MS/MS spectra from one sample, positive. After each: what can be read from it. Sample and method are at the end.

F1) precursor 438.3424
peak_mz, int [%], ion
81.0700, 19, C6H9+
83.0856, 18, C6H11+
85.1012, 100, C6H13+
87.0440, 25, C4H7O2+
89.0596, 100, C4H9O2+
95.0854, 30, C7H11+
97.1011, 19, C7H13+
103.0389, 30, C4H7O3+
107.0854, 23, C8H11+
109.1011, 26, C8H13+
117.0908, 16, C6H13O2+
119.0854, 16, C9H11+
121.1010, 20, 
123.1166, 17, C9H15+
125.0959, 16, C8H13O+
133.0858, 85, 
133.1007, 15, 
135.1165, 18, C10H15+
147.1166, 15, C11H15+
149.0232, 42, 
161.1323, 17, C12H17+
177.1119, 17, C8H17O4+
239.1485, 67, C10H23O6+ (C12H25NO lost)
343.2628, 17, 
402.3010, 17, 
403.3258, 15, 
420.3093, 38, 
421.3529, 56, 
Interpretation: Ion C22H48NO7+, likely [M+NH4]+ of C22H44O7; structure open. A better scan would help confirm this. Retention 646 s.
Chance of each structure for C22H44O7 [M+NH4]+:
- 3,6,9,12,15-Pentaoxaheptacosanoicacid, CCCCCCCCCCCCOCCOCCOCCOCCOCC(=O)O: 25%
- something else: 75%

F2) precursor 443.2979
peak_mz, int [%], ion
81.0699, 14, C6H9+
83.0856, 7, C6H11+
93.0698, 8, C7H9+
95.0854, 18, C7H11+
97.1011, 6, C7H13+
105.0699, 6, C8H9+
107.0854, 13, C8H11+
109.0647, 5, C7H9O+
109.1011, 15, C8H13+
119.0854, 8, C9H11+
121.1009, 11, 
123.0802, 6, C8H11O+
123.1167, 10, C9H15+
125.0957, 5, C8H13O+
133.1011, 9, 
135.1169, 6, C10H15+
137.1323, 8, C10H17+
145.1010, 6, 
147.1168, 7, C11H15+
149.1324, 6, C11H17+
159.1169, 7, 
161.1322, 5, C12H17+
171.1168, 5, C13H15+
173.1325, 5, C13H17+
385.2931, 9, 
407.2967, 5, 
425.3075, 10, 
443.2947, 100, C22H44NaO7+ precursor
Interpretation: Tentative composition C22H44NaO7+. This ion alone may not settle the call. Retention 646 s.

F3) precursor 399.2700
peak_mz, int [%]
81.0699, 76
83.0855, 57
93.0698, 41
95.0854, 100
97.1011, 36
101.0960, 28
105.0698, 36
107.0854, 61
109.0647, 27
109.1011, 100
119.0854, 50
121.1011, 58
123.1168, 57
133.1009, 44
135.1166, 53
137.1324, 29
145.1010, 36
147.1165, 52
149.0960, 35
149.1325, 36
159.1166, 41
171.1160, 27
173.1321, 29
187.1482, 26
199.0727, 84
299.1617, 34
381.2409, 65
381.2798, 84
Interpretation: Low-mass fragments fit 173.1321 C13H17+, 171.1160 C13H15+, 149.1325 C11H17+, 149.0960 C10H13O+, 147.1165 C11H15+, 137.1324 C10H17+, 135.1166 C10H15+, 123.1168 C9H15+, 119.0854 C9H11+, 109.1011 C8H13+, 109.0647 C7H9O+, 107.0854 C8H11+, 105.0698 C8H9+, 101.0960 C6H13O+, 97.1011 C7H13+, 95.0854 C7H11+, 93.0698 C7H9+, 83.0855 C6H11+, 81.0699 C6H9+. Retention 647 s.

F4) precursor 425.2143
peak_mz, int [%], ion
81.0699, 6, C6H9+
83.0855, 3, C6H11+
89.0596, 13, C4H9O2+
90.0629, 3, 
93.0699, 3, C7H9+
95.0854, 9, C7H11+
97.1011, 3, C7H13+
105.0697, 4, C8H9+
107.0854, 6, C8H11+
109.1010, 8, C8H13+
119.0853, 4, C9H11+
121.1009, 6, 
123.1165, 6, C9H15+
133.0858, 8, 
133.1008, 4, 
134.0889, 3, 
135.1166, 4, C10H15+
145.1011, 3, 
147.1167, 4, C11H15+
149.0960, 4, C10H13O+
149.1323, 3, C11H17+
239.1479, 6, C10H23O6+ (C10H11NaO2 lost)
240.1519, 6, 
281.1342, 6, 
365.1932, 27, C18H30NaO6+ (C2H4O2 lost)
407.2535, 3, 
407.3022, 10, 
425.2143, 100, C20H34NaO8+ precursor
Interpretation: Ion C20H34NaO8+, likely [M+Na]+ of C20H34O8; structure open. A better scan would help confirm this. Retention 647 s.

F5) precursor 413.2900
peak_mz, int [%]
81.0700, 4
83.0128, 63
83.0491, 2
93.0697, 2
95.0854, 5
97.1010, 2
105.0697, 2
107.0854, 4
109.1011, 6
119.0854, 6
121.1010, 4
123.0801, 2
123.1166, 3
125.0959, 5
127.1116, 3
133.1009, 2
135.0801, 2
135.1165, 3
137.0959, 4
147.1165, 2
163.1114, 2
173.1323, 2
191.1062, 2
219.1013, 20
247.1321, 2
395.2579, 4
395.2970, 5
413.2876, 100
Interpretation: Low-mass fragments fit 137.0959 C9H13O+, 135.1165 C10H15+, 125.0959 C8H13O+, 123.1166 C9H15+, 119.0854 C9H11+, 109.1011 C8H13+, 107.0854 C8H11+, 95.0854 C7H11+, 83.0128 C4H3O2+, 81.0700 C6H9+. Formula candidates: C23H41O6+ (score 0.39, explains 88%). Retention 647 s.

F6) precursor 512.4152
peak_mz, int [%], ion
81.0699, 6, C6H9+
83.0855, 11, C6H11+
85.1012, 100, C6H13+
87.0440, 5, C4H7O2+
89.0597, 73, C4H9O2+
93.0698, 5, C7H9+
95.0854, 7, C7H11+
97.1011, 9, C7H13+
99.1168, 12, C7H15+
101.0959, 5, C6H13O+
107.0854, 5, C8H11+
109.1011, 8, C8H13+
111.1167, 6, C8H15+
117.0908, 19, C6H13O2+
121.1009, 5, 
133.0858, 80, 
139.1478, 5, C10H19+
141.1635, 18, C10H21+
177.1121, 15, C8H17O4+
199.2054, 5, C13H27O+
221.1375, 6, C10H21O5+
239.1486, 34, C10H23O6+
257.2475, 5, C16H33O2+
297.1901, 15, C13H29O7+
340.2927, 5, 
355.2314, 5, C16H35O8+ (C10H23N lost)
447.3456, 7, 
495.3900, 5, C26H55O8+ (NH3 lost)
Interpretation: [M+NH4]+ of C26H54O8; a weak lead is Dodecylheptaglycol, CCCCCCCCCCCCOCCOCCOCCOCCOCCOCCOCCO or something close to it. Class: Organooxygen compounds. Retention 648 s.
Chance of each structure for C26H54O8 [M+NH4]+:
- Dodecylheptaglycol, CCCCCCCCCCCCOCCOCCOCCOCCOCCOCCOCCO: 65%
- something else: 35%

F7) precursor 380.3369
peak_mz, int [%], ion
81.0700, 9, C6H9+
83.0856, 13, C6H11+
85.1012, 15, C6H13+
89.0597, 100, 
95.0854, 12, C7H11+
97.1011, 16, C7H13+
101.0960, 9, C6H13O+
107.0703, 8, C4H11O3+
107.0854, 8, C8H11+
109.1010, 12, C8H13+
111.1167, 9, C8H15+
113.1323, 14, C8H17+
117.0909, 43, C6H13O2+
121.1009, 7, 
123.1166, 7, C9H15+
133.0857, 48, 
133.1006, 6, 
135.1168, 7, C10H15+
145.1221, 22, C8H17O2+
151.0963, 8, C6H15O4+
171.1741, 8, C11H23O+
175.1327, 10, C9H19O3+
177.1124, 10, 
195.1224, 97, C8H19O5+ (C12H27N lost)
320.2031, 7, 
327.2678, 8, 
345.2785, 20, 
363.3122, 42, 
Interpretation: [M+NH4]+ of C20H42O5; probably 3,6,9,12-Tetraoxatetracosan-1-ol, CCCCCCCCCCCCOCCOCCOCCOCCO or a near isomer. Class: Organooxygen compounds. Retention 648 s.
Chance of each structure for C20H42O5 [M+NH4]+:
- 3,6,9,12-Tetraoxatetracosan-1-ol, CCCCCCCCCCCCOCCOCCOCCOCCO: 76%
- 2-[2-[2-[2-(3-methylundecoxy)ethoxy]ethoxy]ethoxy]ethanol, CCCCCCCCC(C)CCOCCOCCOCCOCCO: 6%
- something else: 18%

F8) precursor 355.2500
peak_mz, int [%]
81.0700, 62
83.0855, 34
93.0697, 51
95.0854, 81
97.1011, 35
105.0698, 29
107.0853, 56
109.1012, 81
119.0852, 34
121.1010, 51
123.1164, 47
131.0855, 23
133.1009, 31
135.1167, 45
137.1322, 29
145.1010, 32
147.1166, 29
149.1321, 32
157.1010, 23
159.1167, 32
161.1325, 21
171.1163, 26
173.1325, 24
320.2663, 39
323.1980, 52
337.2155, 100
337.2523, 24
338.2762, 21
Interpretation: Low-mass fragments fit 161.1325 C12H17+, 149.1321 C11H17+, 147.1166 C11H15+, 137.1322 C10H17+, 135.1167 C10H15+, 131.0855 C10H11+, 123.1164 C9H15+, 119.0852 C9H11+, 109.1012 C8H13+, 107.0853 C8H11+, 105.0698 C8H9+, 97.1011 C7H13+, 95.0854 C7H11+, 93.0697 C7H9+, 83.0855 C6H11+, 81.0700 C6H9+. Formula candidates: C19H36N2O2P+ (score 0.11, explains 90%). Retention 649 s.

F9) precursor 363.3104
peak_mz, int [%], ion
81.0699, 19, C6H9+
83.0856, 15, C6H11+
85.1012, 100, C6H13+
89.0597, 36, 
93.0697, 11, C7H9+
95.0854, 24, C7H11+
97.1011, 17, C7H13+
105.0698, 8, C8H9+
107.0702, 14, C4H11O3+
107.0854, 15, C8H11+
109.1011, 24, C8H13+
111.1167, 9, C8H15+
117.0909, 37, C6H13O2+
119.0854, 12, C9H11+
121.1009, 16, 
123.1166, 13, C9H15+
133.1010, 13, 
135.1167, 13, C10H15+
137.1322, 8, C10H17+
141.1634, 8, C10H21+
147.1168, 10, C11H15+
149.1323, 10, C11H17+
159.1168, 9, 
161.1324, 9, C12H17+
173.1322, 8, C13H17+ (C7H26O5 lost)
175.1477, 8, C13H19+ (C7H24O5 lost)
345.2406, 12, 
345.2790, 18, 
Interpretation: Ion C20H43O5+, likely [M+H]+ of C20H42O5; structure open. Retention 650 s.

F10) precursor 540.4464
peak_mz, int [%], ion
81.0699, 4, 
83.0856, 5, C6H11+
85.0648, 4, 
85.1013, 3, 
89.0596, 18, 
91.0753, 8, C4H11O2+
95.0854, 4, C7H11+
97.1011, 7, C7H13+
101.0960, 6, C6H13O+
103.0388, 19, C4H7O3+
103.0752, 6, C5H11O2+
109.1011, 8, C8H13+
113.1322, 6, C8H17+
117.0908, 17, C6H13O2+
127.1115, 6, C8H15O+
129.1273, 4, C8H17O+
133.0857, 3, 
143.1065, 11, C8H15O2+
145.1221, 100, C8H17O2+
163.1327, 26, C8H19O3+
171.1740, 4, 
217.1797, 24, C12H25O3+
229.2161, 4, C14H29O2+
235.1900, 13, C12H27O4+
289.2369, 11, C16H33O4+
307.2469, 11, C16H35O5+
447.3464, 9, 
523.4201, 5, C28H59O8+ (NH3 lost)
Interpretation: Ion C28H62NO8+, likely [M+NH4]+ of C28H58O8; structure open. Retention 651 s.

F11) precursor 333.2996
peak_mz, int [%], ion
81.0700, 27, C6H9+
83.0856, 15, C6H11+
85.0647, 10, C5H9O+
85.1012, 62, C6H13+
89.0596, 100, 
93.0697, 17, C7H9+
95.0854, 37, C7H11+
105.0697, 13, C8H9+
107.0855, 23, C8H11+
109.1011, 32, C8H13+
119.0853, 17, C9H11+
121.1010, 24, 
123.1166, 18, C9H15+
133.0859, 25, 
133.1010, 16, 
135.1165, 18, C10H15+ (C9H26O4 lost)
145.1011, 15, 
147.1166, 17, C11H15+ (C8H26O4 lost)
149.1323, 18, C11H17+ (C8H24O4 lost)
151.0964, 72, C6H15O4+ (C13H26 lost)
159.1169, 12, 
161.1321, 14, C12H17+ (C7H24O4 lost)
163.1479, 13, C12H19+ (C7H22O4 lost)
173.1322, 12, 
201.1636, 10, 
301.2144, 10, 
315.2311, 26, 
315.2679, 13, 
Interpretation: [M+H]+ of C19H40O4; a weak lead is 2-[2-(2-tridecoxyethoxy)ethoxy]ethanol, CCCCCCCCCCCCCOCCOCCOCCO or something close to it. Class: Organooxygen compounds. Retention 652 s.
Chance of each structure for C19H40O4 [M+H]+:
- 2-[2-(2-tridecoxyethoxy)ethoxy]ethanol, CCCCCCCCCCCCCOCCOCCOCCO: 41%
- something else: 59%

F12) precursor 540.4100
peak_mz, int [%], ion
83.0856, 3, 
85.0648, 4, 
85.1012, 4, 
89.0596, 17, C4H9O2+
91.0753, 7, C4H11O2+
93.0699, 3, 
95.0854, 5, C7H11+
97.1012, 5, C7H13+
101.0959, 3, 
103.0388, 11, C4H7O3+
103.0752, 8, C5H11O2+
107.0854, 3, 
109.1011, 9, C8H13+
117.0908, 5, C6H13O2+
121.1010, 3, 
127.1117, 6, C8H15O+
129.1273, 3, 
133.0860, 4, 
143.1065, 12, C8H15O2+
145.1222, 100, C8H17O2+
163.1328, 25, C8H19O3+
217.1797, 25, C12H25O3+
235.1901, 13, C12H27O4+
289.2367, 11, C16H33O4+
307.2471, 11, C16H35O5+
361.2945, 3, 
447.3474, 9, 
523.4200, 5, 
Interpretation: Ion C27H58NO9+, likely [M+NH4]+ of C27H54O9; structure open. Retention 652 s.

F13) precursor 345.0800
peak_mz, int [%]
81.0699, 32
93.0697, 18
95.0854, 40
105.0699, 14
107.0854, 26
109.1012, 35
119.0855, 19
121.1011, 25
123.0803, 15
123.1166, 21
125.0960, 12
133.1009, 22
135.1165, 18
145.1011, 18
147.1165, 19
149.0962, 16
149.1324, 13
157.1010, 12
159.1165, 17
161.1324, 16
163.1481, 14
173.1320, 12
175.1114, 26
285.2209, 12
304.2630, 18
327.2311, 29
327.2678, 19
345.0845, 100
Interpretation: Low-mass fragments fit 157.1010 C12H13+, 149.0962 C10H13O+, 135.1165 C10H15+, 125.0960 C8H13O+, 123.1166 C9H15+, 123.0803 C8H11O+, 119.0855 C9H11+, 109.1012 C8H13+, 107.0854 C8H11+, 105.0699 C8H9+, 95.0854 C7H11+, 93.0697 C7H9+, 81.0699 C6H9+. Formula candidates: C14H17O10+ (score 0.17, explains 85%). Retention 653 s.

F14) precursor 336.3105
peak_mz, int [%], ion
81.0699, 9, C6H9+
83.0856, 8, C6H11+
85.1012, 33, C6H13+
89.0596, 100, 
93.0697, 2, 
95.0854, 10, C7H11+
97.1011, 8, C7H13+
99.1167, 3, 
107.0701, 6, C4H11O3+
107.0853, 2, 
109.1011, 7, C8H13+
111.1167, 4, C8H15+
117.0908, 6, C6H13O2+
119.0853, 2, 
121.1009, 3, 
123.1166, 3, 
133.0857, 30, 
135.1166, 3, 
137.1321, 2, 
141.1637, 2, 
147.1165, 2, 
151.0963, 70, C6H15O4+ (C12H27N lost)
161.1322, 2, 
175.1479, 2, 
179.1276, 5, C8H19O4+ (C10H23N lost)
257.2468, 2, 
301.2878, 4, 
319.2823, 23, 
Interpretation: [M+NH4]+ of C18H38O4; probably Triethylene Glycol Monododecyl Ether, CCCCCCCCCCCCOCCOCCOCCO or a near isomer. Retention 653 s.
Chance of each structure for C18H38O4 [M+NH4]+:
- Triethylene Glycol Monododecyl Ether, CCCCCCCCCCCCOCCOCCOCCO: 78%
- 2-[2-[2-(3-methylundecoxy)ethoxy]ethoxy]ethanol, CCCCCCCCC(C)CCOCCOCCOCCO: 3%
- something else: 19%

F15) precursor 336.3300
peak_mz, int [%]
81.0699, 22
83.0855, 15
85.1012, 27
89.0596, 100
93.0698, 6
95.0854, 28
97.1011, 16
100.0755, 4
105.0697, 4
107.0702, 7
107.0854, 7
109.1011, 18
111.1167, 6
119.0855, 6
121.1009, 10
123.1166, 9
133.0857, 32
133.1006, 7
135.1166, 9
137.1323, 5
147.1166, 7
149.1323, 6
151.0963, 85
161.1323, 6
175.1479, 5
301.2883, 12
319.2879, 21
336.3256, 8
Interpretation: Low-mass fragments fit 135.1166 C10H15+, 123.1166 C9H15+, 119.0855 C9H11+, 111.1167 C8H15+, 109.1011 C8H13+, 107.0854 C8H11+, 107.0702 C4H11O3+, 97.1011 C7H13+, 95.0854 C7H11+, 93.0698 C7H9+, 89.0596 C4H9O2+, 85.1012 C6H13+, 83.0855 C6H11+, 81.0699 C6H9+. Commonly read as 89.0596 (polyethylene glycol unit), though other structures fit. Retention 654 s.

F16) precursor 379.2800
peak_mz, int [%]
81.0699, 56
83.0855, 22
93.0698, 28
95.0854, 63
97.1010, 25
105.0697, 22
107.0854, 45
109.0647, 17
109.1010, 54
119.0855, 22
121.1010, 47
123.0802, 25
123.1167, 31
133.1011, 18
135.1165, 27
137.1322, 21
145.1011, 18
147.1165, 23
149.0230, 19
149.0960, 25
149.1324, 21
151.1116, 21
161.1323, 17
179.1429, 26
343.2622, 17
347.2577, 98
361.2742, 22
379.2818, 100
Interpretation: Low-mass fragments fit 161.1323 C12H17+, 151.1116 C10H15O+, 149.1324 C11H17+, 149.0960 C10H13O+, 147.1165 C11H15+, 137.1322 C10H17+, 135.1165 C10H15+, 123.1167 C9H15+, 123.0802 C8H11O+, 119.0855 C9H11+, 109.1010 C8H13+, 109.0647 C7H9O+, 107.0854 C8H11+, 105.0697 C8H9+, 97.1010 C7H13+, 95.0854 C7H11+, 93.0698 C7H9+, 83.0855 C6H11+, 81.0699 C6H9+. Retention 655 s.

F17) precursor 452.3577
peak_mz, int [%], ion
81.0700, 25, C6H9+
83.0856, 17, C6H11+
85.1012, 100, C6H13+
89.0597, 68, C4H9O2+
93.0697, 18, C7H9+
95.0854, 32, C7H11+
97.1011, 16, C7H13+
103.0389, 47, C4H7O3+
107.0854, 24, C8H11+
109.1011, 39, C8H13+
117.0546, 16, C5H9O3+
117.0909, 27, C6H13O2+
119.0855, 15, C9H11+
121.1010, 24, 
123.1166, 17, C9H15+
133.0857, 48, 
133.1009, 19, 
135.1167, 20, C10H15+
141.1635, 19, C10H21+
147.1167, 18, C11H15+
149.0233, 20, 
195.1224, 43, C8H19O5+
227.2006, 17, C14H27O2+
239.1483, 20, C10H23O6+
403.2824, 19, 
417.3450, 19, 
434.3117, 28, 
435.3660, 15, 
Interpretation: Ion C23H50NO7+, likely [M+NH4]+ of C23H46O7; structure open. Class: Carboxylic acids and derivatives. A better scan would help confirm this. Retention 657 s.
Chance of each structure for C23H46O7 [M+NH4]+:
- C=CCCCCCCCCCOCCOCCOCCOCCOCCOCCO: 7%
- CCCCCCCCCCCCOCCOCCOCCOCCOCCOC=O (in silico): 7%
- something else: 86%

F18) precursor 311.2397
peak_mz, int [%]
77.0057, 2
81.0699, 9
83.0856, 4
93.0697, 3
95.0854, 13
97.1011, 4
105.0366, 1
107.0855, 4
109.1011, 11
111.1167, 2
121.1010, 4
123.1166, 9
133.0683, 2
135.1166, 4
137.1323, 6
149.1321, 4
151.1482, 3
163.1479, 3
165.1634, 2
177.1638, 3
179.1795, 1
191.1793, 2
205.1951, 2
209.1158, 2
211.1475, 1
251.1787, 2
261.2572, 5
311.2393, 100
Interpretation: Low-mass fragments fit 165.1634 C12H21+, 163.1479 C12H19+, 151.1482 C11H19+, 149.1321 C11H17+, 137.1323 C10H17+, 135.1166 C10H15+, 123.1166 C9H15+, 111.1167 C8H15+, 109.1011 C8H13+, 107.0855 C8H11+, 97.1011 C7H13+, 95.0854 C7H11+, 93.0697 C7H9+, 83.0856 C6H11+, 81.0699 C6H9+. Formula candidates: C19H35OS+ (score 0.31, explains 96%). Retention 657 s.

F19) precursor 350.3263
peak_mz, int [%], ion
81.0699, 1, 
83.0856, 2, 
85.1012, 28, C6H13+
87.0440, 1, 
89.0596, 87, 
95.0853, 2, 
97.1011, 2, 
99.1167, 3, 
107.0700, 6, C4H11O3+
109.1013, 1, 
111.1170, 1, 
113.1323, 2, 
117.0544, 2, 
121.1012, 1, 
127.1481, 1, 
130.0862, 2, 
133.0857, 24, 
147.1165, 1, 
151.0964, 100, C6H15O4+ (C13H29N lost)
183.2107, 1, 
255.2100, 1, 
273.2204, 2, 
309.2248, 2, 
333.2998, 18, C19H41O4+ (NH3 lost)
Interpretation: [M+NH4]+ of C19H40O4; a weak lead is 2-[2-(2-tridecoxyethoxy)ethoxy]ethanol, CCCCCCCCCCCCCOCCOCCOCCO or something close to it. Class: Organooxygen compounds. Retention 657 s.
Chance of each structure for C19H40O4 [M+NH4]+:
- 2-[2-(2-tridecoxyethoxy)ethoxy]ethanol, CCCCCCCCCCCCCOCCOCCOCCO: 57%
- something else: 43%
